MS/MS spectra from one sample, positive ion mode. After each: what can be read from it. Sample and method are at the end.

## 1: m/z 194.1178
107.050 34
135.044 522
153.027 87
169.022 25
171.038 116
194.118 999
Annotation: Tentative composition C11H16NO2+. This scan alone may not settle the call. Confidence 0.79. Retention 0.5 min.
Annotated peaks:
  107.050 C7H7O+ loss of C4H9NO
  135.044 C8H7O2+ loss of C3H9N
  194.118 precursor

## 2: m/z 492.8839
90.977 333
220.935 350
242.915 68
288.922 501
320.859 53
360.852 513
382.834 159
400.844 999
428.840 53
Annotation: Reads as inorganic or metal-containing ion. Confidence 0.80. Retention 0.6 min.

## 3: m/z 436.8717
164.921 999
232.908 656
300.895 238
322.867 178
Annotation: Reads as inorganic or metal-containing ion. Confidence 0.80. Retention 0.8 min.

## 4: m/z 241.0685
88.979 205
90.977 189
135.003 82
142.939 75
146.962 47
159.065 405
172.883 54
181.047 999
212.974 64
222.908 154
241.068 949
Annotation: [M+Na]+ of C9H14O6; best candidate, uncertain: triacetin, CC(=O)OCC(COC(C)=O)OC(C)=O. Confidence 0.61. Retention 0.8 min.
Structure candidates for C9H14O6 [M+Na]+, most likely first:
  triacetin, CC(=O)OCC(COC(C)=O)OC(C)=O, p=61%
  dimethyl 3-acetyloxypentanedioate, COC(=O)CC(CC(=O)OC)OC(C)=O, p=4%
  other, p=35%
Annotated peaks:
  159.065 C7H11O4+ loss of C2H3NaO2
  181.047 C7H10NaO4+ loss of C2H4O2
  241.068 precursor

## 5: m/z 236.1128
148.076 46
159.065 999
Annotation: Likely triacetin, CC(=O)OCC(COC(C)=O)OC(C)=O (C9H14O6, [M+NH4]+). Confidence 0.79. Retention 2.8 min.
Structure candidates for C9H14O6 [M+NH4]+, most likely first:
  triacetin, CC(=O)OCC(COC(C)=O)OC(C)=O, p=79%
  1,1-diacetyloxypropan-2-yl acetate, CC(=O)OC(C)C(OC(C)=O)OC(C)=O, p=4%
  other, p=17%
Annotated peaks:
  159.065 C7H11O4+ loss of C2H7NO2

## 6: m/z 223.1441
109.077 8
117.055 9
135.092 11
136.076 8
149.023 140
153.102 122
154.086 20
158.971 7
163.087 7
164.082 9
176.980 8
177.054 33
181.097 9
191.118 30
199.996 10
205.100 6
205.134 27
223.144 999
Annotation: Tentative composition C12H19N2O2+. Confidence 0.69. Retention 2.9 min.
Annotated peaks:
  109.077 C6H9N2+
  135.092 C8H11N2+ loss of C4H8O2
  136.076 C8H10NO+ loss of C4H9NO
  153.102 C8H13N2O+ loss of C4H6O
  154.086 C8H12NO2+ loss of C4H7N
  163.087 C9H11N2O+ loss of C3H8O
  181.097 C9H13N2O2+ loss of C3H6
  191.118 C11H15N2O+ loss of CH4O
  205.134 C12H17N2O+ loss of H2O
  223.144 precursor

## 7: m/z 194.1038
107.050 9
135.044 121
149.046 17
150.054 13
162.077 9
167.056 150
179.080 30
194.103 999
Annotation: Reads as siloxane background ion. Confidence 0.95. Retention 3.3 min.

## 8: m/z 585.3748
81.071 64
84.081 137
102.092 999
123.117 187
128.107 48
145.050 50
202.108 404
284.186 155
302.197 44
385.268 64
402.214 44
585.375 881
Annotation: Tentative composition C30H53N2O9+. Confidence 0.69. Retention 3.4 min.
Structure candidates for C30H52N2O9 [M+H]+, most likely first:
  CC1(C)CC(OC(=O)CCC(=O)OC2CC(C)(C)N(CCOC(=O)CCC(=O)O)C(C)(C)C2)CC(C)(C)N1CCO (in silico), p=10%
  other, p=90%
Annotated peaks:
  81.071 C6H9+
  84.081 C5H10N+
  102.092 C5H12NO+
  123.117 C9H15+
  128.107 C7H14NO+
  145.050 C6H9O4+
  202.108 C9H16NO4+
  284.186 C15H26NO4+
  302.197 C15H28NO5+
  402.214 C19H32NO8+
  585.375 precursor

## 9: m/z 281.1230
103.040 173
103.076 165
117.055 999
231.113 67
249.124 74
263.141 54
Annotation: [M+H]+ of C11H20O8; best candidate, uncertain: COC(=O)COCCOCCOCCOCC(=O)O. Confidence 0.50. Retention 3.5 min.
Structure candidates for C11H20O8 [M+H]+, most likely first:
  COC(=O)COCCOCCOCCOCC(=O)O, p=50%
  other, p=50%
Annotated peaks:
  103.040 C4H7O3+
  103.076 C5H11O2+
  117.055 C5H9O3+

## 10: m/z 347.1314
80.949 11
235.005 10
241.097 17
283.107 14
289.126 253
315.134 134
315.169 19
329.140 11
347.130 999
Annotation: Ion C13H24NaO9+, likely [M+Na]+ of C13H24O9; structure open. Another ion of the same compound would help confirm this. Confidence 0.75. Retention 3.7 min.
Annotated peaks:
  289.126 C11H22NaO7+ loss of C2H2O2
  347.130 precursor

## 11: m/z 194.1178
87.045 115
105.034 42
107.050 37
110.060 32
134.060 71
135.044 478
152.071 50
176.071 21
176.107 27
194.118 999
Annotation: Ion C11H16NO2+, likely [M+H]+ of C11H15NO2; structure open. Confidence 0.84. Retention 4.2 min.
Annotated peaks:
  87.045 C4H7O2+
  105.034 C7H5O+ loss of C4H11NO
  107.050 C7H7O+ loss of C4H9NO
  110.060 C6H8NO+ loss of C5H8O
  134.060 C8H8NO+ loss of C3H8O
  135.044 C8H7O2+ loss of C3H9N
  152.071 C8H10NO2+ loss of C3H6
  176.107 C11H14NO+ loss of H2O
  194.118 precursor

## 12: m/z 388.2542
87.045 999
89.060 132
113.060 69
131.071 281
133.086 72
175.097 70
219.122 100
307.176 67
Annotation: [M+NH4]+ of C16H34O9; best candidate, uncertain: Octaethylene glycol, OCCOCCOCCOCCOCCOCCOCCOCCO. Confidence 0.65. Retention 4.2 min.
Structure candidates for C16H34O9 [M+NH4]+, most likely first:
  Octaethylene glycol, OCCOCCOCCOCCOCCOCCOCCOCCO, p=65%
  other, p=35%
Annotated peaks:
  87.045 C4H7O2+
  89.060 C4H9O2+
  113.060 C6H9O2+
  131.071 C6H11O3+
  133.086 C6H13O3+
  175.097 C8H15O4+
  307.176 C14H27O7+ loss of C2H11NO2

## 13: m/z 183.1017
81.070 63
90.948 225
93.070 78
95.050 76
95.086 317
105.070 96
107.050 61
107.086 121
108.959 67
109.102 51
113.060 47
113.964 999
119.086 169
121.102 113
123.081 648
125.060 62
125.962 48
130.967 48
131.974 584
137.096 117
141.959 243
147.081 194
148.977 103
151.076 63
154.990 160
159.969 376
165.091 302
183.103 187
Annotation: The ion is C10H15O3+. This scan alone may not settle the call. Some main peaks are unassigned, so the spectrum may be mixed. Retention 4.2 min.

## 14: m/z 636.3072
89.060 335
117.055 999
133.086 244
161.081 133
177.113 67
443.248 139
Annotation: Fragments with one fitting formula: 133.086 C6H13O3+, 117.055 C5H9O3+, 89.060 C4H9O2+. Possible markers: 133.086 (polyethylene glycol unit), 89.060 (polyethylene glycol unit). Retention 4.3 min.

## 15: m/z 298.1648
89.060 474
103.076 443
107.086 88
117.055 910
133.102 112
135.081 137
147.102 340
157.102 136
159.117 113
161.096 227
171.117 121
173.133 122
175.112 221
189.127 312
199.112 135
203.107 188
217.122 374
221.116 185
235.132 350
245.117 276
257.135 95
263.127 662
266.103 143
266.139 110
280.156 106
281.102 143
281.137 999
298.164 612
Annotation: Ion C15H24NO5+, likely [M+NH4]+ of C15H20O5; structure open. Confidence 0.96. Retention 4.3 min.
Annotated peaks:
  89.060 C4H9O2+
  103.076 C5H11O2+
  107.086 C8H11+
  117.055 C5H9O3+
  133.102 C10H13+
  135.081 C9H11O+
  147.102 C7H15O3+
  157.102 C12H13+
  159.117 C12H15+
  161.096 C11H13O+
  171.117 C13H15+
  173.133 C13H17+
  175.112 C12H15O+
  189.127 C13H17O+
  199.112 C14H15O+ loss of CH9NO4
  203.107 C13H15O2+ loss of C2H9NO3
  217.122 C14H17O2+ loss of CH7NO3
  245.117 C15H17O3+ loss of 2 H2O + NH3
  266.139 C14H20NO4+ loss of CH4O
  298.164 precursor

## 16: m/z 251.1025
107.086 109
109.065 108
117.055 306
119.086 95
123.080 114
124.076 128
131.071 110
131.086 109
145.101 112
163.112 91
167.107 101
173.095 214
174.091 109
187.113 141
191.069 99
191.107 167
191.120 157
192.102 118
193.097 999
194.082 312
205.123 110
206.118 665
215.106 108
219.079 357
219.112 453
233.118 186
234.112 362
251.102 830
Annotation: Tentative composition C12H15N2O4+. Retention 4.3 min.

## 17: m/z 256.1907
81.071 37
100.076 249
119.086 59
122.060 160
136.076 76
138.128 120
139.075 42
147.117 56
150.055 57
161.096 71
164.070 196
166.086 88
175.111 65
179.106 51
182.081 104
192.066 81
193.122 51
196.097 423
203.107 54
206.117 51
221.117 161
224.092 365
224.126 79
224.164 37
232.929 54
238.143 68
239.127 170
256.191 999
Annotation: The ion is C14H26NO3+. This scan alone may not settle the call. Retention 4.3 min.

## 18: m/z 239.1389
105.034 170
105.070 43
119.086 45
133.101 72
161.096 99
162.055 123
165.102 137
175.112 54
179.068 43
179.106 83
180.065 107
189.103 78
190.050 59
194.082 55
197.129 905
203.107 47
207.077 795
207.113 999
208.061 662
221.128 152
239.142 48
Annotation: Ion C12H19N2O3+, likely [M+H]+ of C12H18N2O3; structure open. Confidence 0.85. Retention 4.3 min.
Annotated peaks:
  105.034 C7H5O+
  105.070 C8H9+
  119.086 C9H11+
  133.101 C10H13+
  161.096 C11H13O+ loss of CH6N2O2
  162.055 C9H8NO2+ loss of C3H11NO
  165.102 C9H13N2O+ loss of C3H6O2
  179.106 C11H15O2+ loss of CH4N2O
  180.065 C9H10NO3+ loss of C3H9N
  189.103 C11H13N2O+ loss of CH6O2
  194.082 C10H12NO3+ loss of C2H7N
  197.129 C10H17N2O2+ loss of C2H2O
  207.113 C11H15N2O2+ loss of CH4O
  221.128 C12H17N2O2+ loss of H2O
  239.142 precursor

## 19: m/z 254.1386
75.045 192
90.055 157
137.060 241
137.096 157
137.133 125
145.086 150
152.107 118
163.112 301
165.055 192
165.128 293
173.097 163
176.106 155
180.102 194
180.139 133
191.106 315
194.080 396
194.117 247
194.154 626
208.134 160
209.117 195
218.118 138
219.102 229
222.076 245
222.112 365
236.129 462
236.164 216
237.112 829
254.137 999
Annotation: Candidate ion formulas, none certain: C13H20NO4+, score 0.90. Top candidate: [M+H]+ of C13H19NO4. Assuming C13H20NO4+: peaks explained: 237.112 C13H17O4+, 236.129 C13H18NO3+, 222.112 C12H16NO3+, 219.102 C13H15O3+, 218.118 C13H16NO2+, 208.134 C12H18NO2+, 194.117 C11H16NO2+, 191.106 C12H15O2+, 180.139 C11H18NO+, 180.102 C10H14NO2+, 173.097 C12H13O+, 165.128 C11H17O+, 165.055 C9H9O3+, 163.112 C11H15O+, 152.107 C9H14NO+, 145.086 C7H13O3+, 137.133 C10H17+, 137.096 C9H13O+, 137.060 C8H9O2+, 90.055 C3H8NO2+, 75.045 C3H7O2+. Neutral losses: NH3 to 237.112, H2O to 236.129, CH4O to 222.112, C2H4O2 to 194.117. Retention 4.3 min.

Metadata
Source given for the study: environmental samples
Acquired on: Q Exactive
Material: seawater dissolved organic matter
Setting: surface seawater, pier
Method: acidic mobile phase
Title: 2D-DOM I
Tags: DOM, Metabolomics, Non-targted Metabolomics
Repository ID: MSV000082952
